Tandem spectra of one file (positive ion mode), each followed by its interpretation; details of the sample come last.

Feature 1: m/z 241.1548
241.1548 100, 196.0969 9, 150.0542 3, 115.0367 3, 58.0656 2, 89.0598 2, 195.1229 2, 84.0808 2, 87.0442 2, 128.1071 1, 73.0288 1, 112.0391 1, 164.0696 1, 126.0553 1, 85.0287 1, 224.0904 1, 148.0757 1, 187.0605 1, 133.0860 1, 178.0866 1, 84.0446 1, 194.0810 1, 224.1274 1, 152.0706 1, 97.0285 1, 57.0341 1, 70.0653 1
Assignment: Ion formula probably C12H21N2O3+. Confidence 0.78. Retention time: 0.4 min.
Assigned peaks: 57.0341 C3H5O+ loss of C9H16N2O2; 58.0656 C3H8N+ loss of C9H13NO3; 70.0653 C4H8N+ loss of C8H13NO3; 73.0288 C3H5O2+ loss of C9H16N2O; 84.0446 C4H6NO+ loss of C8H15NO2; 84.0808 C5H10N+ loss of C7H11NO3; 85.0287 C4H5O2+ loss of C8H16N2O; 87.0442 C4H7O2+ loss of C8H14N2O; 97.0285 C5H5O2+ loss of C7H16N2O; 112.0391 C5H6NO2+ loss of C7H15NO; 126.0553 C6H8NO2+ loss of C6H13NO; 128.1071 C7H14NO+ loss of C5H7NO2; 148.0757 C9H10NO+ loss of C3H11NO2; 152.0706 C8H10NO2+ loss of C4H11NO; 178.0866 C10H12NO2+ loss of C2H9NO; 196.0969 C10H14NO3+ loss of C2H7N; 224.1274 C12H18NO3+ loss of NH3; 241.1548 C12H21N2O3+ (precursor)

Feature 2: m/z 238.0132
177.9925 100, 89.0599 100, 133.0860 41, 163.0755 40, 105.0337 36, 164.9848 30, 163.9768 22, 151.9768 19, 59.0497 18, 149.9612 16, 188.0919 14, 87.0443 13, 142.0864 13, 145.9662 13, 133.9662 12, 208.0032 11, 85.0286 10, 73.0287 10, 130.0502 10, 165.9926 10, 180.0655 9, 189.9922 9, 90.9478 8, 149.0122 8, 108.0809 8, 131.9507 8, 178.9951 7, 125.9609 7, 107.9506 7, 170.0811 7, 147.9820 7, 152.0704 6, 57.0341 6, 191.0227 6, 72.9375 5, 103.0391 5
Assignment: Likely iron adduct ion: FeC6H14O6+. Confidence 0.88. Retention time: 0.4 min.

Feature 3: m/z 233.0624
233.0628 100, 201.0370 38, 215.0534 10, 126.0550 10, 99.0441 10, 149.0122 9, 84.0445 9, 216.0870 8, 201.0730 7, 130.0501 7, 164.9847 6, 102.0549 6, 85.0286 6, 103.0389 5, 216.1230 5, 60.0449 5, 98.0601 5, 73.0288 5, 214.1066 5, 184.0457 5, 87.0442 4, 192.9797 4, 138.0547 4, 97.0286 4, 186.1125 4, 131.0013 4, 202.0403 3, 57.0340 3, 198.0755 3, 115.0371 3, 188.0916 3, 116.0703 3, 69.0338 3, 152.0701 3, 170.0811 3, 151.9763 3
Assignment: Composition C7H14NaO7+; not identified further. A better scan would help confirm this. Retention time: 0.3 min.

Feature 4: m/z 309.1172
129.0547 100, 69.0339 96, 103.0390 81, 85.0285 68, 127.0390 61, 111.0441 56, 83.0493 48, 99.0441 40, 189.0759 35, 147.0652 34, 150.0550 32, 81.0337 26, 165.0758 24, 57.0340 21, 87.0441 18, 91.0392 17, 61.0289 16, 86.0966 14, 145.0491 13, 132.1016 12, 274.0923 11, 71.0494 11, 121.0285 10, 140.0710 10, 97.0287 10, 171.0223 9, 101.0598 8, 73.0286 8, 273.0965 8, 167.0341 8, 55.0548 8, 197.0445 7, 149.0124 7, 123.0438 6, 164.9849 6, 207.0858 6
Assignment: Neutral losses: C6H10O5 to 147.0652, C6H12O6 to 129.0547. Small ions: 140.0710 C7H10NO2+, 103.0390 C4H7O3+, 97.0287 C5H5O2+, 91.0392 C3H7O3+, 87.0441 C4H7O2+, 86.0966 C5H12N+, 85.0285 C4H5O2+, 83.0493 C5H7O+, 81.0337 C5H5O+, 73.0286 C3H5O2+, 71.0494 C4H7O+, 69.0339 C4H5O+, 61.0289 C2H5O2+, 57.0340 C3H5O+, 55.0548 C4H7+. No confident formula. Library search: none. Retention time: 0.4 min.

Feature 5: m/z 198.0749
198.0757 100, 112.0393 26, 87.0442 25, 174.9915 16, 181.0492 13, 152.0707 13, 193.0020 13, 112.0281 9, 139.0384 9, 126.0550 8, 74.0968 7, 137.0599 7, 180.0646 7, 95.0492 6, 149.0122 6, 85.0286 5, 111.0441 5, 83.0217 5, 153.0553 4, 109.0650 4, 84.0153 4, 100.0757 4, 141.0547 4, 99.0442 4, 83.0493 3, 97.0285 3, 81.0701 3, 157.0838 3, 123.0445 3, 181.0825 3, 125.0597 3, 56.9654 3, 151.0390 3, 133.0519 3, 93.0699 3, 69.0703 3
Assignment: Likely formula C9H11NO4 ([M+H]+, ion C9H12NO4+). Confidence 0.74. Retention time: 0.4 min.
Assigned peaks: 69.0703 C5H9+ loss of C4H3NO4; 81.0701 C6H9+ loss of C3H3NO4; 83.0493 C5H7O+ loss of C4H5NO3; 85.0286 C4H5O2+ loss of C5H7NO2; 87.0442 C4H7O2+ loss of C5H5NO2; 93.0699 C7H9+ loss of C2H3NO4; 95.0492 C6H7O+ loss of C3H5NO3; 97.0285 C5H5O2+ loss of C4H7NO2; 99.0442 C5H7O2+ loss of C4H5NO2; 100.0757 C5H10NO+ loss of C4H2O3; 109.0650 C7H9O+ loss of C2H3NO3; 111.0441 C6H7O2+ loss of C3H5NO2; 112.0393 C5H6NO2+ loss of C4H6O2; 123.0445 C7H7O2+ loss of C2H5NO2; 125.0597 C7H9O2+ loss of C2H3NO2; 126.0550 C6H8NO2+ loss of C3H4O2; 133.0519 C8H7NO+•; 137.0599 C8H9O2+ loss of CH3NO2; 139.0384 C7H7O3+ loss of C2H5NO; 141.0547 C7H9O3+ loss of C2H3NO; 151.0390 C8H7O3+ loss of CH5NO; 152.0707 C8H10NO2+ loss of CH2O2; 153.0553 C8H9O3+ loss of CH3NO; 181.0492 C9H9O4+ loss of NH3; 198.0757 C9H12NO4+ (precursor)

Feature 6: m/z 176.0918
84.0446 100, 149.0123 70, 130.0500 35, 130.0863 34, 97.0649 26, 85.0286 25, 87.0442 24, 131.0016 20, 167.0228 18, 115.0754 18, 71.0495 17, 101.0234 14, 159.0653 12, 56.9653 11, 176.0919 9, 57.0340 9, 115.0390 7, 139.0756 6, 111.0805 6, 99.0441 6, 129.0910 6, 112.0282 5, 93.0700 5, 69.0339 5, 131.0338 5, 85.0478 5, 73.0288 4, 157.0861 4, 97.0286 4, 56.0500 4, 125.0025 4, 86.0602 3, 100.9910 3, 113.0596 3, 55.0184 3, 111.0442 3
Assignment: Tentatively Poly(gamma-ethyl L-glutamate), CCOC(=O)CCC(N)C(=O)O (C7H13NO4, [M+H]+). Confidence 0.58. Retention time: 0.4 min.
Candidates for C7H13NO4 [M+H]+, with the chance of each: Poly(gamma-ethyl L-glutamate), CCOC(=O)CCC(N)C(=O)O: 0.58; other: 0.42
Assigned peaks: 57.0340 C3H5O+ loss of C4H9NO3; 69.0339 C4H5O+ loss of C3H9NO3; 71.0495 C4H7O+ loss of C3H7NO3; 73.0288 C3H5O2+ loss of C4H9NO2; 84.0446 C4H6NO+ loss of C3H8O3; 85.0286 C4H5O2+ loss of C3H9NO2; 87.0442 C4H7O2+ loss of C3H7NO2; 97.0649 C6H9O+ loss of CH5NO3; 99.0441 C5H7O2+ loss of C2H7NO2; 101.0234 C4H5O3+ loss of C3H9NO; 115.0390 C5H7O3+ loss of C2H7NO; 115.0754 C6H11O2+ loss of CH3NO2; 130.0500 C5H8NO3+ loss of C2H6O; 130.0863 C6H12NO2+ loss of CH2O2; 131.0338 C5H7O4+ loss of C2H7N; 159.0653 C7H11O4+ loss of NH3; 176.0919 C7H14NO4+ (precursor)

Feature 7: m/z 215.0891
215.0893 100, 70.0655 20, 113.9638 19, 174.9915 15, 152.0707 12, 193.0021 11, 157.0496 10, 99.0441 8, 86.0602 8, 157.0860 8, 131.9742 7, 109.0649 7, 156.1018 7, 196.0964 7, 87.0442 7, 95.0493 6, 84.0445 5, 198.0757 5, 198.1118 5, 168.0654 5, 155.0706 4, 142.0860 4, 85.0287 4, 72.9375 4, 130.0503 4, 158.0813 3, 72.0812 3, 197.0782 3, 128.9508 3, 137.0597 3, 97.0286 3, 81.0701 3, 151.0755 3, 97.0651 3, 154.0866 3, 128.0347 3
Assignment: Neutral losses: H2O to 197.0782. Small ions: 87.0442 C4H7O2+, 86.0602 C4H8NO+, 84.0445 C4H6NO+, 72.0812 C4H10N+, 70.0655 C4H8N+. No confident formula. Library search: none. Retention time: 0.4 min.

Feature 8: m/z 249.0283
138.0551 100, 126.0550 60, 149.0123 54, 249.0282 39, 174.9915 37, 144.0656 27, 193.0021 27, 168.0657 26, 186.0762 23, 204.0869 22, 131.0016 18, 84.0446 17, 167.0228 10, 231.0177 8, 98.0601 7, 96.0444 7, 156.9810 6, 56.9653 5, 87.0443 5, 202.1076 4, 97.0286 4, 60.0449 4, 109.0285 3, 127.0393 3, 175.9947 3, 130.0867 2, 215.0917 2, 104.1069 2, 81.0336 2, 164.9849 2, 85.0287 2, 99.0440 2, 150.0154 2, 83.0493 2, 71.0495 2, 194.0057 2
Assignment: Small ions: 144.0656 C6H10NO3+, 84.0446 C4H6NO+. No confident formula. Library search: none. Retention time: 0.4 min.

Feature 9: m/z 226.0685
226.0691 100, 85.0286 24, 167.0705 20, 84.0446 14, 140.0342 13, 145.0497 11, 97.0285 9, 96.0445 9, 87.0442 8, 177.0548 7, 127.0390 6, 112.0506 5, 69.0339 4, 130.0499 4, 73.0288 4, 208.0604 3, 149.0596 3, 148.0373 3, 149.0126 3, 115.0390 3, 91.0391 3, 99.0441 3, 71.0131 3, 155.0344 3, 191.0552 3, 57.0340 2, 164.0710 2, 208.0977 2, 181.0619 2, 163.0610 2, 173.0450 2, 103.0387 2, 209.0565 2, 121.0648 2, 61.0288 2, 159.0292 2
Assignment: Ion formula probably C8H13NNaO5+. A better scan would help confirm this. Confidence 0.78. Retention time: 0.3 min.
Assigned peaks: 57.0340 C3H5O+ loss of C5H8NNaO4; 61.0288 C2H5O2+ loss of C6H8NNaO3; 69.0339 C4H5O+ loss of C4H8NNaO4; 71.0131 C3H3O2+ loss of C5H10NNaO3; 73.0288 C3H5O2+ loss of C5H8NNaO3; 84.0446 C4H6NO+ loss of C4H7NaO4; 85.0286 C4H5O2+ loss of C4H8NNaO3; 87.0442 C4H7O2+ loss of C4H6NNaO3; 91.0391 C3H7O3+ loss of C5H6NNaO2; 96.0445 C5H6NO+ loss of C3H7NaO4; 97.0285 C5H5O2+ loss of C3H8NNaO3; 99.0441 C5H7O2+ loss of C3H6NNaO3; 103.0387 C4H7O3+ loss of C4H6NNaO2; 115.0390 C5H7O3+ loss of C3H6NNaO2; 121.0648 C8H9O+ loss of H4NNaO4; 127.0390 C6H7O3+ loss of C2H6NNaO2; 130.0499 C5H8NO3+ loss of C3H5NaO2; 140.0342 C6H6NO3+ loss of C2H7NaO2; 145.0497 C6H9O4+ loss of C2H4NNaO; 148.0373 C6H7NNaO2+ loss of C2H6O3; 155.0344 C7H7O4+ loss of CH6NNaO; 159.0292 C6H7O5+ loss of C2H6NNa; 163.0610 C6H11O5+ loss of C2H2NNa; 173.0450 C7H9O5+ loss of CH4NNa; 226.0691 C8H13NNaO5+ (precursor)

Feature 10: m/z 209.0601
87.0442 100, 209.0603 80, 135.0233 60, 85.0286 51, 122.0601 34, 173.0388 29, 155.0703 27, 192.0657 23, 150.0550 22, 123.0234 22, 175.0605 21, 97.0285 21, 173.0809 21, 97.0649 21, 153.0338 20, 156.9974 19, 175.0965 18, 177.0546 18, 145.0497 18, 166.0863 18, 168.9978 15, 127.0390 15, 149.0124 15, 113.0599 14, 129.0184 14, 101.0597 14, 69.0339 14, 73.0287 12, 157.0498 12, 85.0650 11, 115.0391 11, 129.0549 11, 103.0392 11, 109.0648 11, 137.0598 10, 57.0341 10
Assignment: Neutral losses: 2 H2O to 173.0388. Small ions: 129.0549 C6H9O3+, 115.0391 C5H7O3+, 113.0599 C6H9O2+, 103.0392 C4H7O3+, 87.0442 C4H7O2+, 85.0650 C5H9O+, 85.0286 C4H5O2+, 73.0287 C3H5O2+, 69.0339 C4H5O+, 57.0341 C3H5O+. Tentative formulas, best first: C14H9O2+, score 0.39. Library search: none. Retention time: 0.4 min.

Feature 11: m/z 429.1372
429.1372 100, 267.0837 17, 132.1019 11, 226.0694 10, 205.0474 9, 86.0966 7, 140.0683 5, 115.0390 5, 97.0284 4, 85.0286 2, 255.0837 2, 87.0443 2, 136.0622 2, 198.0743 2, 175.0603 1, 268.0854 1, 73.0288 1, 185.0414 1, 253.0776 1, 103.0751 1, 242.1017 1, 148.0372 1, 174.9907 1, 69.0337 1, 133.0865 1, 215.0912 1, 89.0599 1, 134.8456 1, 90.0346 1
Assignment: Neutral losses: C6H10O5 to 267.0837. Small ions: 133.0865 C6H13O3+, 115.0390 C5H7O3+, 89.0599 C4H9O2+, 87.0443 C4H7O2+, 86.0966 C5H12N+, 85.0286 C4H5O2+, 73.0288 C3H5O2+, 69.0337 C4H5O+. No confident formula. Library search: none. Retention time: 0.4 min.

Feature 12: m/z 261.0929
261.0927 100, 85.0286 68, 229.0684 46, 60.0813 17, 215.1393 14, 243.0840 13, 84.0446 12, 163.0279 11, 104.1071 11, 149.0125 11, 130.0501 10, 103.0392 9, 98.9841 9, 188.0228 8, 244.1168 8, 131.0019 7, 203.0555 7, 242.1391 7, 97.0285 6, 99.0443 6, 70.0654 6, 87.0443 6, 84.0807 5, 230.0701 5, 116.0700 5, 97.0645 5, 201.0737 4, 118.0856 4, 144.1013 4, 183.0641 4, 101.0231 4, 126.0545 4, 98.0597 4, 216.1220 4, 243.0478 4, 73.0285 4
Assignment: Small ions: 103.0392 C4H7O3+, 99.0443 C5H7O2+, 87.0443 C4H7O2+, 85.0286 C4H5O2+, 73.0285 C3H5O2+, 60.0813 C3H10N+. No confident formula. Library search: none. Retention time: 0.4 min.

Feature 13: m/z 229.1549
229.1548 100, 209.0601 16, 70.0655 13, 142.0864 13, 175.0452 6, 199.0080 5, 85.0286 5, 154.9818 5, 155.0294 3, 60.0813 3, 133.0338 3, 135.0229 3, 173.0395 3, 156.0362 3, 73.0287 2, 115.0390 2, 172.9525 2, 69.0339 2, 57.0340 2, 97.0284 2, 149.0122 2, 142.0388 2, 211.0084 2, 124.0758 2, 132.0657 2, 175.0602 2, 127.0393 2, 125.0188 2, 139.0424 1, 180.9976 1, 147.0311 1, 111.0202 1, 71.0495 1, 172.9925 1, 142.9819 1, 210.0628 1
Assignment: Ion formula probably C11H21N2O3+. A better scan would help confirm this. Retention time: 0.3 min.

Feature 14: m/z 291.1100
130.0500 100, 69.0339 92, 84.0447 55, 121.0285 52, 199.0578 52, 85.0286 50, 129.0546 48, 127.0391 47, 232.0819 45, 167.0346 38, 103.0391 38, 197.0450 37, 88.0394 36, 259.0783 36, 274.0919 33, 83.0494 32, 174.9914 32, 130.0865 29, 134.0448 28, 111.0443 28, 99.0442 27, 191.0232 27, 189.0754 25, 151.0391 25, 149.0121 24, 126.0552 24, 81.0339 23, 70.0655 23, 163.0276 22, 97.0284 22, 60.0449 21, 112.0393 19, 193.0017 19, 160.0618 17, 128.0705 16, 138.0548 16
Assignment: Small ions: 130.0865 C6H12NO2+, 130.0500 C5H8NO3+, 126.0552 C6H8NO2+, 112.0393 C5H6NO2+, 111.0443 C6H7O2+, 103.0391 C4H7O3+, 99.0442 C5H7O2+, 88.0394 C3H6NO2+, 85.0286 C4H5O2+, 84.0447 C4H6NO+, 83.0494 C5H7O+, 81.0339 C5H5O+, 70.0655 C4H8N+, 69.0339 C4H5O+, 60.0449 C2H6NO+. Tentative formulas, best first: C11H20N2O5P+, score 0.21. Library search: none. Retention time: 0.4 min.

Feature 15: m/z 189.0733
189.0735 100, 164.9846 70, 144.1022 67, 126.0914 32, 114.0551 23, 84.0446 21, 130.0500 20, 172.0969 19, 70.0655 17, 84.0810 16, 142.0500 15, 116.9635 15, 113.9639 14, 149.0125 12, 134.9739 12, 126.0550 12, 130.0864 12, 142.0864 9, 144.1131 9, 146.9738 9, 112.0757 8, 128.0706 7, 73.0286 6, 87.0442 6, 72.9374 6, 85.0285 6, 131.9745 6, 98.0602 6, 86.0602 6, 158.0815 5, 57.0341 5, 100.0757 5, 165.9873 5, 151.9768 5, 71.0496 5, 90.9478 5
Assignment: Small ions: 142.0500 C6H8NO3+, 130.0500 C5H8NO3+, 114.0551 C5H8NO2+, 98.0602 C5H8NO+, 86.0602 C4H8NO+, 84.0810 C5H10N+, 84.0446 C4H6NO+, 70.0655 C4H8N+. No confident formula. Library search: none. Retention time: 0.3 min.

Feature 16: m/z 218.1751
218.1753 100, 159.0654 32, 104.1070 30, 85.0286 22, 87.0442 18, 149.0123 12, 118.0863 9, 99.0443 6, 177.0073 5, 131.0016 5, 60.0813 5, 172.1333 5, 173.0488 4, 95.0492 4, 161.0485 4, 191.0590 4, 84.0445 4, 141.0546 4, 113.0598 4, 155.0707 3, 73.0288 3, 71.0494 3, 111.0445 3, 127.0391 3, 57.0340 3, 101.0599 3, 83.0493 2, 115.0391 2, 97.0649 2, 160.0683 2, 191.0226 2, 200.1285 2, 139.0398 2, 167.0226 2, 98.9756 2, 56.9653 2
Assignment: Ion formula probably C11H24NO3+. Confidence 0.77. Retention time: 0.4 min.
Assigned peaks: 57.0340 C3H5O+ loss of C8H19NO2; 60.0813 C3H10N+ loss of C8H14O3; 71.0494 C4H7O+ loss of C7H17NO2; 73.0288 C3H5O2+ loss of C8H19NO; 83.0493 C5H7O+ loss of C6H17NO2; 84.0445 C4H6NO+ loss of C7H18O2; 85.0286 C4H5O2+ loss of C7H19NO; 87.0442 C4H7O2+ loss of C7H17NO; 95.0492 C6H7O+ loss of C5H17NO2; 97.0649 C6H9O+ loss of C5H15NO2; 99.0443 C5H7O2+ loss of C6H17NO; 101.0599 C5H9O2+ loss of C6H15NO; 104.1070 C5H14NO+ loss of C6H10O2; 111.0445 C6H7O2+ loss of C5H17NO; 113.0598 C6H9O2+ loss of C5H15NO; 115.0391 C5H7O3+ loss of C6H17N; 118.0863 C5H12NO2+ loss of C6H12O; 172.1333 C9H18NO2+ loss of C2H6O; 218.1753 C11H24NO3+ (precursor)

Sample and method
Source: Homo sapiens
Mass spectrometer: Q Exactive
Material: feces
Method: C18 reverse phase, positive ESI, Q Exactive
Time: day 1
Extract: ethanol-water (9:1)
Tags: SEED, untargeted metabolomics, fecal
